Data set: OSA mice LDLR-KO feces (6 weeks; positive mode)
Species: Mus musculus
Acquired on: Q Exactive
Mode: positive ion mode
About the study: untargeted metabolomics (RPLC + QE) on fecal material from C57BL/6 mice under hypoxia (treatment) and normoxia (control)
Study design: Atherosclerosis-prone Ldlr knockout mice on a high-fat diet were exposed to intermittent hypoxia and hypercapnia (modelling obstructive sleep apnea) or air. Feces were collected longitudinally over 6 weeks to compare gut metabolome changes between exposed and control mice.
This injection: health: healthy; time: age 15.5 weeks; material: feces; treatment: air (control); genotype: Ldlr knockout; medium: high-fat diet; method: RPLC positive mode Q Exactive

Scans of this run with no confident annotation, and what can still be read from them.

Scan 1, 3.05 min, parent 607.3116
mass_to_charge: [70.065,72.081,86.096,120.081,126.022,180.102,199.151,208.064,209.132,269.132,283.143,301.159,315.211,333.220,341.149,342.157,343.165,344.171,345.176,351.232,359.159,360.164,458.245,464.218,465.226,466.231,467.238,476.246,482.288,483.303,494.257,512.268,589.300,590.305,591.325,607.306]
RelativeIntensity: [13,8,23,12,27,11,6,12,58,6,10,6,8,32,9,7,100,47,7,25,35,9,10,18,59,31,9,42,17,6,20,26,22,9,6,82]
Formula candidates: C33H43N4O7+ (100% of fragment height). Neutral losses: H2O to 589.300. Fragments with one fitting formula: 120.081 C8H10N+, 86.096 C5H12N+, 72.081 C4H10N+, 70.065 C4H8N+. Commonly read as 86.096 (leucine or isoleucine immonium), though other structures fit.

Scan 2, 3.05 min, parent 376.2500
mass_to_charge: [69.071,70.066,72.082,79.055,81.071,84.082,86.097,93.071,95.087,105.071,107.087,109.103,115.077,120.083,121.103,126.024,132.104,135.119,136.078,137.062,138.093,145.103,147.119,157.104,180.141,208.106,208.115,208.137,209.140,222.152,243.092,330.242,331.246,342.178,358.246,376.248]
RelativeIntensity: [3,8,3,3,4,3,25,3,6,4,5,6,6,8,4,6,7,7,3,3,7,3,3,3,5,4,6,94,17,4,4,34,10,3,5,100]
Tentative composition C22H34NO4+. A better scan would help confirm this.

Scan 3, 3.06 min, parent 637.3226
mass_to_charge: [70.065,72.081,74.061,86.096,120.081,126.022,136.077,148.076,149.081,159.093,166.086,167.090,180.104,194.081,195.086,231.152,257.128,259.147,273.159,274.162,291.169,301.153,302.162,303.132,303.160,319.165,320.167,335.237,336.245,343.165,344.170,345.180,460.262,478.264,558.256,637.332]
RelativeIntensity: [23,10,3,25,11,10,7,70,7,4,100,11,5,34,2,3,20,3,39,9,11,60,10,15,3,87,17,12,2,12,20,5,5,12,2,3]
Tentative composition C34H45N4O8+. Confidence 0.51.
Fragment ions: 70.065 C4H8N+; 72.081 C4H10N+; 86.096 C5H12N+; 120.081 C8H10N+; 148.076 C9H10NO+; 166.086 C9H12NO2+; 194.081 C10H12NO3+; 257.128 C15H17N2O2+; 273.159 C16H21N2O2+; 291.169 C16H23N2O3+; 301.153 C17H21N2O3+; 303.132 C16H19N2O4+; 319.165 C17H23N2O4+; 335.237 C24H31O+; 343.165 C19H23N2O4+; 344.170 C16H26NO7+; 345.180 C19H25N2O4+; 478.264 C32H34N2O2+•

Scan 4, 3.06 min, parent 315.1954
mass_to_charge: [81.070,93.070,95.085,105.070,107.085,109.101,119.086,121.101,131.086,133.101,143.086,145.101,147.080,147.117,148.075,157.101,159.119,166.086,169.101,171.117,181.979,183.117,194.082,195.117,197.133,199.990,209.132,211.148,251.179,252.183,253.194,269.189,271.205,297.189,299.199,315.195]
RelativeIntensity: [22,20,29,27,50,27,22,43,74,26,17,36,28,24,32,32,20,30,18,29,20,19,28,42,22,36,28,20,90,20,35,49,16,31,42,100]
Neutral losses: CO2 to 271.205, CH2O2 to 269.189, CH2O2 + H2O to 251.179. Fragments with one fitting formula: 171.117 C13H15+, 169.101 C13H13+, 157.101 C12H13+, 147.117 C11H15+, 145.101 C11H13+, 143.086 C11H11+, 133.101 C10H13+, 131.086 C10H11+, 121.101 C9H13+, 119.086 C9H11+, 109.101 C8H13+, 107.085 C8H11+, 105.070 C8H9+, 95.085 C7H11+, 93.070 C7H9+, 81.070 C6H9+.

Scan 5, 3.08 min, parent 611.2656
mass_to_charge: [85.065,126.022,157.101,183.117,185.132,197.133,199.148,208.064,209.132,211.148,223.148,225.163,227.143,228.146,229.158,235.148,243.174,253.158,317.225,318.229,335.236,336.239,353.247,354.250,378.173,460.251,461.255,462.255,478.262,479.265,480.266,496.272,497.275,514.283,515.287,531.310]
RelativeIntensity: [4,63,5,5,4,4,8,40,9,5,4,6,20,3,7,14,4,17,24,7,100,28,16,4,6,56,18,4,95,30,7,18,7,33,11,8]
Likely formula C26H43NO10S2 ([M+NH4]+, ion C26H47N2O10S2+). Confidence 0.84.
Fragment ions: 126.022 C2H8NO3S+; 157.101 C12H13+; 183.117 C14H15+; 185.132 C14H17+; 197.133 C15H17+; 199.148 C15H19+; 208.064 C7H14NO4S+; 211.148 C16H19+; 225.163 C17H21+; 227.143 C16H19O+; 229.158 C16H21O+; 243.174 C17H23O+; 378.173 C16H28NO9+; 460.251 C22H38NO9+; 478.262 C22H40NO10+; 514.283 C26H44NO7S+ (loss of H3NO3S); 531.310 C26H47N2O7S+ (loss of SO3)

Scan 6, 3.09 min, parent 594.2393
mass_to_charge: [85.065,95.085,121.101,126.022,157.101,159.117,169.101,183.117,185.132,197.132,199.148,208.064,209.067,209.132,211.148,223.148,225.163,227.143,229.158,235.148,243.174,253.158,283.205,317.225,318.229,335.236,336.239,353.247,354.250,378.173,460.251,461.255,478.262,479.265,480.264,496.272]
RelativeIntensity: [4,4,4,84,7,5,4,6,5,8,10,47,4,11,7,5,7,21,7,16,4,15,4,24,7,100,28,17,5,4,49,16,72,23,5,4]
Likely formula C26H43NO10S2 ([M+H]+, ion C26H44NO10S2+). Class: Steroids and steroid derivatives. Confidence 0.85.
Ranked candidates for C26H43NO10S2 [M+H]+: CC(CCC(=O)NCCS(=O)(=O)O)C1CCC2C3C(=O)CC4CC(OS(=O)(=O)O)CCC4(C)C3CC(O)C12C (in silico) (0.04); CC(CCC(=O)NCCS(=O)(=O)O)C1CCC2C3C(OS(=O)(=O)O)CC4CC(=O)CCC4(C)C3CC(O)C12C (in silico) (0.03); CC(CCC(=O)NCCS(=O)(=O)O)C1CCC2C3C(O)CC4CC(=O)CCC4(C)C3CC(OS(=O)(=O)O)C12C (in silico) (0.03); something else (0.90)
Fragment ions: 85.065 C5H9O+; 95.085 C7H11+; 121.101 C9H13+; 126.022 C2H8NO3S+; 157.101 C12H13+; 159.117 C12H15+; 183.117 C14H15+; 185.132 C14H17+; 197.132 C15H17+; 199.148 C15H19+; 208.064 C7H14NO4S+; 209.132 C16H17+; 211.148 C16H19+; 223.148 C17H19+; 225.163 C17H21+; 227.143 C16H19O+; 229.158 C16H21O+; 235.148 C18H19+; 253.158 C18H21O+; 317.225 C24H29+; 335.236 C24H31O+; 353.247 C24H33O2+; 378.173 C20H28NO4S+; 460.251 C22H38NO9+; 478.262 C22H40NO10+

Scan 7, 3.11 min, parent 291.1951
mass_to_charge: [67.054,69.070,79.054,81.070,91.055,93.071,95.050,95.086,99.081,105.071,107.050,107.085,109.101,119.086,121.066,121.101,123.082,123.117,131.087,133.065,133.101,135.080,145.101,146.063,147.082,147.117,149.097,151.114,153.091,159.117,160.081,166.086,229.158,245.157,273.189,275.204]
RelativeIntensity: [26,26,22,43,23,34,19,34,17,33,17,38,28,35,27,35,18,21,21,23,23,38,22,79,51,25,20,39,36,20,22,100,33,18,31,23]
Fragments with one fitting formula: 159.117 C12H15+, 149.097 C10H13O+, 147.117 C11H15+, 145.101 C11H13+, 133.101 C10H13+, 123.117 C9H15+, 121.101 C9H13+, 119.086 C9H11+, 109.101 C8H13+, 107.085 C8H11+, 105.071 C8H9+, 99.081 C6H11O+, 95.086 C7H11+, 95.050 C6H7O+, 93.071 C7H9+, 91.055 C7H7+, 81.070 C6H9+, 79.054 C6H7+, 69.070 C5H9+, 67.054 C5H7+. Commonly read as 91.055 (benzyl or tropylium), though other structures fit.

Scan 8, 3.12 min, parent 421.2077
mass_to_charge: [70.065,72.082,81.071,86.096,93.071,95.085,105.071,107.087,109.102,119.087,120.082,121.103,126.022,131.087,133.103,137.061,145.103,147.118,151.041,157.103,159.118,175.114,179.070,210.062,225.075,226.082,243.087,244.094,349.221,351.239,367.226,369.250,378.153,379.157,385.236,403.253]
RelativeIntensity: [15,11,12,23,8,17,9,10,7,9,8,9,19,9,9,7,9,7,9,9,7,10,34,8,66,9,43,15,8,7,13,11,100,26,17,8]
Fragments with one fitting formula: 147.118 C11H15+, 120.082 C8H10N+, 109.102 C8H13+, 107.087 C8H11+, 105.071 C8H9+, 95.085 C7H11+, 93.071 C7H9+, 86.096 C5H12N+, 81.071 C6H9+, 72.082 C4H10N+, 70.065 C4H8N+. Commonly read as 86.096 (leucine or isoleucine immonium), 70.065 (proline immonium), though other structures fit.

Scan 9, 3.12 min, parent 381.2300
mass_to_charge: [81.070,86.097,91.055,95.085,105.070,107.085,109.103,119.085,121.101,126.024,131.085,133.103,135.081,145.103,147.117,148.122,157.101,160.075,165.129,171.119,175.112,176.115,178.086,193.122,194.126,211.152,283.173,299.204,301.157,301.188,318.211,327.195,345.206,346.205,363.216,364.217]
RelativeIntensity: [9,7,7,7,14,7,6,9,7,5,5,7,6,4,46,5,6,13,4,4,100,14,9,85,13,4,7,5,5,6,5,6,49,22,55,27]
Likely formula C21H32O6 ([M+H]+, ion C21H33O6+). Confidence 0.74.
Fragment ions: 81.070 C6H9+; 91.055 C7H7+; 95.085 C7H11+; 105.070 C8H9+; 107.085 C8H11+; 119.085 C9H11+; 121.101 C9H13+; 131.085 C10H11+; 135.081 C9H11O+; 147.117 C11H15+; 157.101 C12H13+; 175.112 C12H15O+; 193.122 C12H17O2+; 327.195 C21H27O3+ (loss of 3 H2O); 345.206 C21H29O4+ (loss of 2 H2O); 363.216 C21H31O5+ (loss of H2O)

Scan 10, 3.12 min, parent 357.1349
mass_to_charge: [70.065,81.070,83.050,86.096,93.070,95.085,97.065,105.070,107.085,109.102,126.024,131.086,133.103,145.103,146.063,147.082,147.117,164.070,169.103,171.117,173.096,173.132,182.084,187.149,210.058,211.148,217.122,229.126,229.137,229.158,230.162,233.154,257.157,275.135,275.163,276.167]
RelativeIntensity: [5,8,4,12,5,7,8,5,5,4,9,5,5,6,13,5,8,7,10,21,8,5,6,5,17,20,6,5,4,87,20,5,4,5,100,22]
Fragments with one fitting formula: 173.132 C13H17+, 171.117 C13H15+, 147.117 C11H15+, 131.086 C10H11+, 107.085 C8H11+, 105.070 C8H9+, 95.085 C7H11+, 93.070 C7H9+, 86.096 C5H12N+, 81.070 C6H9+, 70.065 C4H8N+.

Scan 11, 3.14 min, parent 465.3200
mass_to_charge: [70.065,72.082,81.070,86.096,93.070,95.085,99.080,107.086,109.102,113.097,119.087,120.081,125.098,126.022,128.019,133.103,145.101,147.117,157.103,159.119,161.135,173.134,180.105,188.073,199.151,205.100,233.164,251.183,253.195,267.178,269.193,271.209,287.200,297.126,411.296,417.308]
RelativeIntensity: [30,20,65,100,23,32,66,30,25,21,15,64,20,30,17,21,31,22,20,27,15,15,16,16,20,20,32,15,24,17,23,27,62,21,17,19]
Fragments with one fitting formula: 147.117 C11H15+, 145.101 C11H13+, 120.081 C8H10N+, 113.097 C7H13O+, 109.102 C8H13+, 107.086 C8H11+, 95.085 C7H11+, 93.070 C7H9+, 86.096 C5H12N+, 81.070 C6H9+, 72.082 C4H10N+, 70.065 C4H8N+. Commonly read as 120.081 (phenylalanine immonium), 86.096 (leucine or isoleucine immonium), 70.065 (proline immonium), though other structures fit.

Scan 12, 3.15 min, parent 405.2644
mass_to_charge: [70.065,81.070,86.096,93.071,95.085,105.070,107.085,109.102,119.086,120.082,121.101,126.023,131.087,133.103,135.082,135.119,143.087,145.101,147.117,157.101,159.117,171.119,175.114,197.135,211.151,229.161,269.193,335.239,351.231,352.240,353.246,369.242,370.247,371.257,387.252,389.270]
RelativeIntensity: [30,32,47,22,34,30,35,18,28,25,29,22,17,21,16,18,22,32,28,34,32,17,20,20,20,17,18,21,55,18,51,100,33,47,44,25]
Neutral losses: H2O to 387.252, 2 H2O to 369.242, 3 H2O to 351.231. Fragments with one fitting formula: 159.117 C12H15+, 157.101 C12H13+, 147.117 C11H15+, 145.101 C11H13+, 121.101 C9H13+, 119.086 C9H11+, 109.102 C8H13+, 107.085 C8H11+, 105.070 C8H9+, 95.085 C7H11+, 93.071 C7H9+, 86.096 C5H12N+, 81.070 C6H9+, 70.065 C4H8N+. Commonly read as 86.096 (leucine or isoleucine immonium), 70.065 (proline immonium), though other structures fit.

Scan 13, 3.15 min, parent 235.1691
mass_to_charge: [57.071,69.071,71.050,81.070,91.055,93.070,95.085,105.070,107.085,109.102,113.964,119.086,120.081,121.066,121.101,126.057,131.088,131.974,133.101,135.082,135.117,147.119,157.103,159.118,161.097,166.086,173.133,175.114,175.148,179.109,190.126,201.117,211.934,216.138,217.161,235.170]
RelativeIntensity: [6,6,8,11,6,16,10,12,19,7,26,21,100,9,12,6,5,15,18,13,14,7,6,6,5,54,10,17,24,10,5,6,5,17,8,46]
Neutral losses: C2H4O2 to 175.148. Fragments with one fitting formula: 173.133 C13H17+, 135.117 C10H15+, 133.101 C10H13+, 121.101 C9H13+, 119.086 C9H11+, 107.085 C8H11+, 105.070 C8H9+, 95.085 C7H11+, 93.070 C7H9+, 91.055 C7H7+, 81.070 C6H9+, 71.050 C4H7O+, 69.071 C5H9+, 57.071 C4H9+.

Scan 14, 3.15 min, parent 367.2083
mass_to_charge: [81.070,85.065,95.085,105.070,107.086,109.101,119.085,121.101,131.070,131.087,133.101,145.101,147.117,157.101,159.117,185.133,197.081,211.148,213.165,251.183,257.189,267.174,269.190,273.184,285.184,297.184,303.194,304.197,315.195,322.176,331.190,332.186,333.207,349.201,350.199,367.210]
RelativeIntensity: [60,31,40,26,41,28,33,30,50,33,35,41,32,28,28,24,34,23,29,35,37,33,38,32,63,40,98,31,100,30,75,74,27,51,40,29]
Fragments with one fitting formula: 159.117 C12H15+, 157.101 C12H13+, 147.117 C11H15+, 145.101 C11H13+, 133.101 C10H13+, 121.101 C9H13+, 119.085 C9H11+, 109.101 C8H13+, 107.086 C8H11+, 105.070 C8H9+, 95.085 C7H11+, 81.070 C6H9+.

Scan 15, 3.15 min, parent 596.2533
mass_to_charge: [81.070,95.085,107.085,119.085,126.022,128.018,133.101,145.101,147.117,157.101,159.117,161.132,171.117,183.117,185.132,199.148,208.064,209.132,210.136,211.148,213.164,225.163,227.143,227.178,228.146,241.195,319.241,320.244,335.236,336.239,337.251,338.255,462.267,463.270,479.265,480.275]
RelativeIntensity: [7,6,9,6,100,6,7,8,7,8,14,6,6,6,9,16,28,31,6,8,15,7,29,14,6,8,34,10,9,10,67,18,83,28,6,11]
Tentatively 3-Sulfocholyltaurine, CC(CCC(=O)NCCS(=O)(=O)O)C1CCC2C3C(O)CC4CC(OS(=O)(=O)O)CCC4(C)C3CC(O)C12C or a related isomer (C26H45NO10S2, [M+H]+). Confidence 0.52.
Ranked candidates for C26H45NO10S2 [M+H]+: 3-Sulfocholyltaurine, CC(CCC(=O)NCCS(=O)(=O)O)C1CCC2C3C(O)CC4CC(OS(=O)(=O)O)CCC4(C)C3CC(O)C12C (0.40); CC(CCC(=O)NCCS(=O)(=O)O)C1CCC2C3C(OS(=O)(=O)O)CC4CC(O)CCC4(C)C3CC(O)C12C (0.13); CC(CCC(=O)NCCS(=O)(=O)O)C1CCC2C3C(OS(=O)(=O)O)C(O)C4CC(O)CCC4(C)C3CCC12C (0.06); something else (0.41)
Fragment ions: 81.070 C6H9+; 95.085 C7H11+; 107.085 C8H11+; 119.085 C9H11+; 126.022 C2H8NO3S+; 133.101 C10H13+; 145.101 C11H13+; 147.117 C11H15+; 157.101 C12H13+; 159.117 C12H15+; 161.132 C12H17+; 171.117 C13H15+; 183.117 C14H15+; 185.132 C14H17+; 199.148 C15H19+; 208.064 C7H14NO4S+; 209.132 C16H17+; 211.148 C16H19+; 213.164 C16H21+; 225.163 C17H21+; 227.143 C16H19O+; 227.178 C17H23+; 241.195 C18H25+; 319.241 C24H31+; 335.236 C24H31O+; 337.251 C24H33O+; 462.267 C22H40NO9+

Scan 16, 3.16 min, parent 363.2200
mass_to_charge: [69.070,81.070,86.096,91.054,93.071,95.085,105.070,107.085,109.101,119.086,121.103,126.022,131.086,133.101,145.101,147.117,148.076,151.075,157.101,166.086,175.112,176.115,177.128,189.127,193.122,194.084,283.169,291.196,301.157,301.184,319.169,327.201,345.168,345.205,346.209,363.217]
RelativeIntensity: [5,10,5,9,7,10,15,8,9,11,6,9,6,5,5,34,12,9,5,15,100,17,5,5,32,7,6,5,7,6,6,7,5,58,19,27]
Fragments with one fitting formula: 157.101 C12H13+, 147.117 C11H15+, 133.101 C10H13+, 131.086 C10H11+, 119.086 C9H11+, 109.101 C8H13+, 107.085 C8H11+, 105.070 C8H9+, 95.085 C7H11+, 93.071 C7H9+, 91.054 C7H7+, 86.096 C5H12N+, 81.070 C6H9+.
